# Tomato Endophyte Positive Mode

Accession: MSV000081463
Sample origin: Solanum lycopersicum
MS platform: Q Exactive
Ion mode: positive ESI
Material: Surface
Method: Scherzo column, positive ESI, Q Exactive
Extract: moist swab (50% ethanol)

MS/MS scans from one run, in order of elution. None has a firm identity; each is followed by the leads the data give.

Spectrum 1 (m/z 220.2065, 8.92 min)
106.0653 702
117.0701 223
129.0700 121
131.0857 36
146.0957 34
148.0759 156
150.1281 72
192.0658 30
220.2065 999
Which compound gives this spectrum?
Tentative composition C15H26N+. Confidence 0.76.
Assigned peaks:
  m/z 106.0653 C7H8N+
  m/z 117.0701 C9H9+
  m/z 150.1281 C10H16N+
  m/z 220.2065 precursor

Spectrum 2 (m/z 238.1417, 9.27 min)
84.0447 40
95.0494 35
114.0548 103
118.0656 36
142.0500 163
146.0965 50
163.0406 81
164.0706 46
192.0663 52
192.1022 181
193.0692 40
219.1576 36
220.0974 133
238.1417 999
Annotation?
Fragments with one fitting formula: 114.0548 C5H8NO2+, 84.0447 C4H6NO+. Commonly read as 84.0447 (glutamate or glutamine fragment), though other structures fit. No formula scored well. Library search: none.

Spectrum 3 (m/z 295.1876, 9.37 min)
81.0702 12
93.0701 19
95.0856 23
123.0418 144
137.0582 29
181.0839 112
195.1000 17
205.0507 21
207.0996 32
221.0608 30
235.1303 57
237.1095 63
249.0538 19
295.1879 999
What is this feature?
Tentative composition C15H28NaO4+. Confidence 0.70.
Assigned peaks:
  m/z 81.0702 C6H9+
  m/z 93.0701 C7H9+
  m/z 95.0856 C7H11+
  m/z 123.0418 C5H8NaO2+
  m/z 137.0582 C6H10NaO2+
  m/z 181.0839 C8H14NaO3+
  m/z 195.1000 C9H16NaO3+
  m/z 207.0996 C10H16NaO3+
  m/z 235.1303 C12H20NaO3+
  m/z 237.1095 C11H18NaO4+
  m/z 295.1879 precursor

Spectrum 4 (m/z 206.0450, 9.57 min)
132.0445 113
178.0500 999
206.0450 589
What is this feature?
[M+H]+ of C10H7NO4; best candidate, uncertain: xanthurenic acid, O=C(O)c1cc(O)c2cccc(O)c2n1. Likely class: Quinolines and derivatives. Confidence 0.65.
Candidates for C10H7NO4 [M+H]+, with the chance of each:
  xanthurenic acid, O=C(O)c1cc(O)c2cccc(O)c2n1 0.65
  6-hydroxykynurenic acid, O=C(O)c1cc(=O)c2cc(O)ccc2[nH]1 0.04
  (8-hydroxy-4-oxo-1H-quinolin-2-yl) formate, O=COc1cc(=O)c2cccc(O)c2[nH]1 0.03
  not listed 0.28
Assigned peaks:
  m/z 132.0445 C8H6NO+
  m/z 178.0500 C9H8NO3+
  m/z 206.0450 precursor

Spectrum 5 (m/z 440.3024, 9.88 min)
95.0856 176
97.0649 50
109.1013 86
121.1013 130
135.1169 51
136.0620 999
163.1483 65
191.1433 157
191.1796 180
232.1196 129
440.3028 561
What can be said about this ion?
Likely formula C25H37N5O2 ([M+H]+, ion C25H38N5O2+). Likely class: Prenol lipids. Confidence 0.74.
Candidates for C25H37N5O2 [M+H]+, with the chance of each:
  C=C1CCC2C(Cn3cnc4c(N)ncnc43)C(C3(C)CCC(O)CC3CO)CCC12C 0.43
  C=C1CCCC2C1(C)CCC(O)C2(C)CCC1(C)CCn2cnc3ncnc(c32)N1OC (in silico) 0.03
  not listed 0.54
Assigned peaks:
  m/z 95.0856 C7H11+
  m/z 97.0649 C6H9O+
  m/z 109.1013 C8H13+
  m/z 121.1013 C9H13+
  m/z 135.1169 C10H15+
  m/z 136.0620 C5H6N5+
  m/z 163.1483 C12H19+
  m/z 191.1433 C13H19O+
  m/z 191.1796 C14H23+
  m/z 232.1196 C11H14N5O+
  m/z 440.3028 precursor

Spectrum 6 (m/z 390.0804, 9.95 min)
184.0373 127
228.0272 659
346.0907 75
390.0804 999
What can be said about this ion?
Precursor loses CO2 to 346.0907, C6H10O5 to 228.0272. Formula candidates: C11H21NO12P+, score 0.12; C16H17NNaO9+, score 0.08. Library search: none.

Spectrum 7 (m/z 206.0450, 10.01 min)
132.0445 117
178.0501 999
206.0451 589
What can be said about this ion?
[M+H]+ of C10H7NO4; best candidate, uncertain: xanthurenic acid, O=C(O)c1cc(O)c2cccc(O)c2n1. Likely class: Quinolines and derivatives. Confidence 0.65.
Candidates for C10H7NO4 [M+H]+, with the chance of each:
  xanthurenic acid, O=C(O)c1cc(O)c2cccc(O)c2n1 0.65
  6-hydroxykynurenic acid, O=C(O)c1cc(=O)c2cc(O)ccc2[nH]1 0.04
  (8-hydroxy-4-oxo-1H-quinolin-2-yl) formate, O=COc1cc(=O)c2cccc(O)c2[nH]1 0.03
  not listed 0.28
Assigned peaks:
  m/z 132.0445 C8H6NO+
  m/z 178.0501 C9H8NO3+
  m/z 206.0451 precursor

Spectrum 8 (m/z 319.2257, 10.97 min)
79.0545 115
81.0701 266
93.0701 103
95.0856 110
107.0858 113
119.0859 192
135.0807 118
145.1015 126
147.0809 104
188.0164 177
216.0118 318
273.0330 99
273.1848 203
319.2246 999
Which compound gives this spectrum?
Precursor loses C2H6O to 273.1848. Fragments with one fitting formula: 145.1015 C11H13+, 135.0807 C9H11O+, 119.0859 C9H11+, 107.0858 C8H11+, 95.0856 C7H11+, 93.0701 C7H9+, 81.0701 C6H9+, 79.0545 C6H7+. No formula scored well. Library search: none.

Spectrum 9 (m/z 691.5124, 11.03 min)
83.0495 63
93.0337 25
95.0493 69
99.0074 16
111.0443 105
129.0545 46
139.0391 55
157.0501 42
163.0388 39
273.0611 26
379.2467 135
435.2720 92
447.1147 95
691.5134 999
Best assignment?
Likely formula C39H72O8 ([M+Na]+, ion C39H72NaO8+). Likely class: Fatty Acyls. A better scan would help confirm this. Confidence 0.89.
Assigned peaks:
  m/z 83.0495 C5H7O+
  m/z 93.0337 C6H5O+
  m/z 95.0493 C6H7O+
  m/z 99.0074 C4H3O3+
  m/z 111.0443 C6H7O2+
  m/z 129.0545 C6H9O3+
  m/z 139.0391 C7H7O3+
  m/z 157.0501 C7H9O4+
  m/z 163.0388 C9H7O3+
  m/z 435.2720 C23H40NaO6+
  m/z 691.5134 precursor

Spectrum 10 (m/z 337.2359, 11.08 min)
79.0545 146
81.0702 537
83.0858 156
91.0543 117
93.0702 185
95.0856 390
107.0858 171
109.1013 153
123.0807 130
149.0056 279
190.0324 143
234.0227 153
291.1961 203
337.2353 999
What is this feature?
Fragments with one fitting formula: 123.0807 C8H11O+, 109.1013 C8H13+, 107.0858 C8H11+, 95.0856 C7H11+, 93.0702 C7H9+, 91.0543 C7H7+, 83.0858 C6H11+, 81.0702 C6H9+, 79.0545 C6H7+. Commonly read as 91.0543 (benzyl or tropylium), though other structures fit. No formula scored well. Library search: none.

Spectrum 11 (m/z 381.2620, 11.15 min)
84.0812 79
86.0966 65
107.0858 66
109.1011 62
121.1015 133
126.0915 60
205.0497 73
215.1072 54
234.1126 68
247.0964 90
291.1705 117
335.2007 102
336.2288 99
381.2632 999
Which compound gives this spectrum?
Fragments with one fitting formula: 121.1015 C9H13+, 109.1011 C8H13+, 107.0858 C8H11+, 86.0966 C5H12N+, 84.0812 C5H10N+. Commonly read as 86.0966 (leucine or isoleucine immonium), 84.0812 (lysine or pipecolate immonium), though other structures fit. No formula scored well. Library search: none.

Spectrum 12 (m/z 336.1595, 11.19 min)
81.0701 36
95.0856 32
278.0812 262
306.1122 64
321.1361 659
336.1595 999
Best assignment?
Likely formula C21H21NO3 ([M+H]+, ion C21H22NO3+). Confidence 0.88.
Candidates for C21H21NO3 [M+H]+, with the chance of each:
  6-methoxy-3,3,5,12-tetramethylpyrano[2,3-c]acridin-7-one, COc1c(C)c2c(c3c1c(=O)c1ccccc1n3C)C=CC(C)(C)O2 0.07
  COc1c(C)ccc2oc(=O)c3c4c(ccc3c12)NC(C)(C)C=C4C 0.03
  not listed 0.90
Assigned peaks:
  m/z 81.0701 C6H9+
  m/z 95.0856 C7H11+
  m/z 278.0812 C17H12NO3+
  m/z 306.1122 C19H16NO3+
  m/z 321.1361 C20H19NO3+•
  m/z 336.1595 precursor

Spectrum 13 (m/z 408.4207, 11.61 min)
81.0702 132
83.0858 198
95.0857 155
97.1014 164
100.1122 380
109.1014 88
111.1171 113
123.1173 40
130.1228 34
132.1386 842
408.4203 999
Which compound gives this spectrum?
Formula candidates: C27H54NO+, score 0.80. The first would be C27H53NO as [M+H]+. If C27H54NO+: fragments: 132.1386 C7H18NO+, 130.1228 C7H16NO+, 123.1173 C9H15+, 111.1171 C8H15+, 109.1014 C8H13+, 100.1122 C6H14N+, 97.1014 C7H13+, 95.0857 C7H11+, 83.0858 C6H11+, 81.0702 C6H9+. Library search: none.

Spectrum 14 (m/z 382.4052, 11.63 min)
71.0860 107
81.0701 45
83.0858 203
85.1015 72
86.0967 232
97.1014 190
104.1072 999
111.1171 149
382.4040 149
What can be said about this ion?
Formula candidates: C25H52NO+, score 0.63. The first would be C25H51NO as [M+H]+. If C25H52NO+: main product ions: 111.1171 C8H15+, 104.1072 C5H14NO+, 97.1014 C7H13+, 86.0967 C5H12N+, 85.1015 C6H13+, 83.0858 C6H11+, 81.0701 C6H9+, 71.0860 C5H11+. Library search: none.

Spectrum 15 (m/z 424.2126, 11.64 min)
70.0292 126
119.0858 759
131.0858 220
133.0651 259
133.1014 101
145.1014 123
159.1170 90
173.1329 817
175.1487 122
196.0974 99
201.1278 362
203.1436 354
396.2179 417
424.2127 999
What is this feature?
Tentative composition C25H30NO5+. Confidence 0.77.
Assigned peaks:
  m/z 70.0292 C3H4NO+
  m/z 119.0858 C9H11+
  m/z 131.0858 C10H11+
  m/z 133.0651 C9H9O+
  m/z 133.1014 C10H13+
  m/z 145.1014 C11H13+
  m/z 159.1170 C12H15+
  m/z 173.1329 C13H17+
  m/z 175.1487 C13H19+
  m/z 196.0974 C10H14NO3+
  m/z 201.1278 C14H17O+
  m/z 203.1436 C14H19O+
  m/z 396.2179 C24H30NO4+
  m/z 424.2127 precursor

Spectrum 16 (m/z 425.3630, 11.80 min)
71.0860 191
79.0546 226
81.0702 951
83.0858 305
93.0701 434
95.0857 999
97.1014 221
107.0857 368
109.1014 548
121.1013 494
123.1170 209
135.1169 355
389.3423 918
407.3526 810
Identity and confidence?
The ion is C26H49O4+. Likely class: Fatty Acyls. A better scan would help confirm this. Confidence 0.96.
Assigned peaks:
  m/z 71.0860 C5H11+
  m/z 79.0546 C6H7+
  m/z 81.0702 C6H9+
  m/z 83.0858 C6H11+
  m/z 93.0701 C7H9+
  m/z 95.0857 C7H11+
  m/z 97.1014 C7H13+
  m/z 107.0857 C8H11+
  m/z 109.1014 C8H13+
  m/z 121.1013 C9H13+
  m/z 123.1170 C9H15+
  m/z 135.1169 C10H15+
  m/z 389.3423 C26H45O2+
  m/z 407.3526 C26H47O3+

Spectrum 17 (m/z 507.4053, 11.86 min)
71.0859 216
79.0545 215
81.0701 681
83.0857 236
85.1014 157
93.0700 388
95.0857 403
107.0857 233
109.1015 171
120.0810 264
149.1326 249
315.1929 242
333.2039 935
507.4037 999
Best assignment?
Fragments with one fitting formula: 149.1326 C11H17+, 120.0810 C8H10N+, 109.1015 C8H13+, 107.0857 C8H11+, 95.0857 C7H11+, 93.0700 C7H9+, 85.1014 C6H13+, 83.0857 C6H11+, 81.0701 C6H9+, 79.0545 C6H7+, 71.0859 C5H11+. Commonly read as 120.0810 (phenylalanine immonium), though other structures fit. No formula scored well. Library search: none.

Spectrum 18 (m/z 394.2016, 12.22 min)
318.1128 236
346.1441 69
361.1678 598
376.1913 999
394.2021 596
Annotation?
Precursor loses H2O to 376.1913. Formula candidates: C16H32N3O6S+, score 0.11. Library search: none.

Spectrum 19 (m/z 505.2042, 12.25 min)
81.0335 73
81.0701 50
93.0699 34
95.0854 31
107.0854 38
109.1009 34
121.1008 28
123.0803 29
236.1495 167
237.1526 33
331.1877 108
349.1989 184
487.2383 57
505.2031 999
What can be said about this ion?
Tentative composition C24H34NaO10+. Confidence 0.81.
Assigned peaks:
  m/z 81.0335 C5H5O+
  m/z 81.0701 C6H9+
  m/z 93.0699 C7H9+
  m/z 95.0854 C7H11+
  m/z 107.0854 C8H11+
  m/z 109.1009 C8H13+
  m/z 121.1008 C9H13+
  m/z 123.0803 C8H11O+
  m/z 331.1877 C18H28NaO4+
  m/z 349.1989 C18H30NaO5+
  m/z 505.2031 precursor

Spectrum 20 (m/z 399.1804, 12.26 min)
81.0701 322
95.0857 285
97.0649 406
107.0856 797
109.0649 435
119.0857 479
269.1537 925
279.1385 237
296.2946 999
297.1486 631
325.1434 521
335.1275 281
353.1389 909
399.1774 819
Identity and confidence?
Precursor loses C2H6O to 353.1389. Fragments with one fitting formula: 119.0857 C9H11+, 107.0856 C8H11+, 95.0857 C7H11+, 81.0701 C6H9+. No formula scored well. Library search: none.

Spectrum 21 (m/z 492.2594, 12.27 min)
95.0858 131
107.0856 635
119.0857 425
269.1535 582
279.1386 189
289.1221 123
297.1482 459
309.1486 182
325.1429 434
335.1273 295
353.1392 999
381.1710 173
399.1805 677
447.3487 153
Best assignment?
Tentative composition C26H38NO8+. Confidence 0.70.
Assigned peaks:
  m/z 95.0858 C7H11+
  m/z 107.0856 C8H11+
  m/z 119.0857 C9H11+
  m/z 269.1535 C18H21O2+
  m/z 297.1482 C19H21O3+
  m/z 381.1710 C23H25O5+
  m/z 399.1805 C23H27O6+

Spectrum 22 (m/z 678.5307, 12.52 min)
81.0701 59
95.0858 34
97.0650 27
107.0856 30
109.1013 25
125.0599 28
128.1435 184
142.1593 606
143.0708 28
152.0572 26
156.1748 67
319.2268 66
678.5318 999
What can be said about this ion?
Tentative composition C40H72NO7+. This ion alone may not settle the call. Confidence 0.61.
Assigned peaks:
  m/z 81.0701 C6H9+
  m/z 95.0858 C7H11+
  m/z 97.0650 C6H9O+
  m/z 107.0856 C8H11+
  m/z 109.1013 C8H13+
  m/z 125.0599 C7H9O2+
  m/z 128.1435 C8H18N+
  m/z 142.1593 C9H20N+
  m/z 143.0708 C7H11O3+
  m/z 156.1748 C10H22N+
  m/z 319.2268 C20H31O3+
  m/z 678.5318 precursor

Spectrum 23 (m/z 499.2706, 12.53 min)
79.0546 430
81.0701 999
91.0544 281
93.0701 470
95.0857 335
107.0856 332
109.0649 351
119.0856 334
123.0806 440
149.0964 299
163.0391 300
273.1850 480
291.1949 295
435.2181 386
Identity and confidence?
Fragments with one fitting formula: 149.0964 C10H13O+, 119.0856 C9H11+, 107.0856 C8H11+, 95.0857 C7H11+, 93.0701 C7H9+, 91.0544 C7H7+, 81.0701 C6H9+, 79.0546 C6H7+. Commonly read as 91.0544 (benzyl or tropylium), though other structures fit. Formula candidates: C29H39O7+, score 0.37. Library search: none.

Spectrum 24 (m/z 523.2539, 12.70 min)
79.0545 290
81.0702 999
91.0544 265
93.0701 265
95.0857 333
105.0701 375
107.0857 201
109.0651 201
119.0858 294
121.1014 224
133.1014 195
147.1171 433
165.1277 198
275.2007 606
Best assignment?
Tentative composition C27H39O10+. Confidence 0.57.
Assigned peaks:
  m/z 79.0545 C6H7+
  m/z 81.0702 C6H9+
  m/z 91.0544 C7H7+
  m/z 93.0701 C7H9+
  m/z 95.0857 C7H11+
  m/z 105.0701 C8H9+
  m/z 107.0857 C8H11+
  m/z 109.0651 C7H9O+
  m/z 119.0858 C9H11+
  m/z 121.1014 C9H13+
  m/z 133.1014 C10H13+
  m/z 147.1171 C11H15+
  m/z 165.1277 C11H17O+
  m/z 275.2007 C18H27O2+

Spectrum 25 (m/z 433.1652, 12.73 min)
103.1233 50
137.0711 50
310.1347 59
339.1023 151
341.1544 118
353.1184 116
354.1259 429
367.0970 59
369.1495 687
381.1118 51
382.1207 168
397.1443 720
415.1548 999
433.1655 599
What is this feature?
Tentative composition C26H25O6+. Confidence 0.70.
Assigned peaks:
  m/z 339.1023 C23H15O3+
  m/z 341.1544 C24H21O2+
  m/z 353.1184 C24H17O3+
  m/z 354.1259 C24H18O3+•
  m/z 367.0970 C24H15O4+
  m/z 369.1495 C25H21O3+
  m/z 381.1118 C25H17O4+
  m/z 382.1207 C25H18O4+•
  m/z 397.1443 C26H21O4+
  m/z 415.1548 C26H23O5+
  m/z 433.1655 precursor

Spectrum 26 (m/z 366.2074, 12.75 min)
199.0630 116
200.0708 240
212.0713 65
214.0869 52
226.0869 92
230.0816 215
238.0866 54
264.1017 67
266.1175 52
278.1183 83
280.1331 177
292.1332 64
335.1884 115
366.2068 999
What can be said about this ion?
[M+H]+ of C23H27NO3; a weak lead is Leporin A, CC=CC1Oc2c(-c3ccccc3)cn(OC)c(=O)c2C2C(C)CCCC12 or something close to it. Confidence 0.50.
Candidates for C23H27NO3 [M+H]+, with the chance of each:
  Leporin A, CC=CC1Oc2c(-c3ccccc3)cn(OC)c(=O)c2C2C(C)CCCC12 0.31
  CC=CC1Oc2c(-c3ccccc3)cn(OC)c(=O)c2C2CC(C)CCC12 0.04
  C=CC1(C)CC(C)=CC(C)C1c1c(O)c(-c2ccccc2)cn(OC)c1=O (in silico) 0.03
  not listed 0.62
Assigned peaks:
  m/z 199.0630 C12H9NO2+•
  m/z 200.0708 C12H10NO2+
  m/z 212.0713 C13H10NO2+
  m/z 214.0869 C13H12NO2+
  m/z 226.0869 C14H12NO2+
  m/z 230.0816 C13H12NO3+
  m/z 238.0866 C15H12NO2+
  m/z 264.1017 C17H14NO2+
  m/z 266.1175 C17H16NO2+
  m/z 278.1183 C18H16NO2+
  m/z 280.1331 C18H18NO2+
  m/z 292.1332 C19H18NO2+
  m/z 335.1884 C22H25NO2+•
  m/z 366.2068 precursor

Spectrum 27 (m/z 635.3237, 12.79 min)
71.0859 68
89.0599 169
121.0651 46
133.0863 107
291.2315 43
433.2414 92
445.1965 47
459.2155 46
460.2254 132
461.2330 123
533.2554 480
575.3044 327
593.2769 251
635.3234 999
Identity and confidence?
Tentative composition C38H43N4O5+. Confidence 0.69.
Assigned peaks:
  m/z 71.0859 C5H11+
  m/z 121.0651 C8H9O+
  m/z 291.2315 C19H31O2+
  m/z 445.1965 C35H25+
  m/z 533.2554 C33H33N4O3+
  m/z 575.3044 C36H39N4O3+
  m/z 593.2769 C35H37N4O5+
  m/z 635.3234 precursor

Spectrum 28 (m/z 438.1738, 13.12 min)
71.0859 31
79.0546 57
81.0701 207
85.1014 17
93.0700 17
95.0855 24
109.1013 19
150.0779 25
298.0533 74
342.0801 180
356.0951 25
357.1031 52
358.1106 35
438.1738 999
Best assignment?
Fragments with one fitting formula: 109.1013 C8H13+, 95.0855 C7H11+, 93.0700 C7H9+, 85.1014 C6H13+, 81.0701 C6H9+, 79.0546 C6H7+, 71.0859 C5H11+. Formula candidates: C25H28NO4S+, score 0.39; C19H29NNaO9+, score 0.09. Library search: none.

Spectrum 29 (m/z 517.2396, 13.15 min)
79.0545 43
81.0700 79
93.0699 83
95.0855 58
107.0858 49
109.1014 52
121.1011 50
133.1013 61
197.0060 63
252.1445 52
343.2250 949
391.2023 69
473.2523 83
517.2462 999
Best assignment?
Fragments with one fitting formula: 133.1013 C10H13+, 121.1011 C9H13+, 109.1014 C8H13+, 107.0858 C8H11+, 95.0855 C7H11+, 93.0699 C7H9+, 81.0700 C6H9+. No formula scored well. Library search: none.
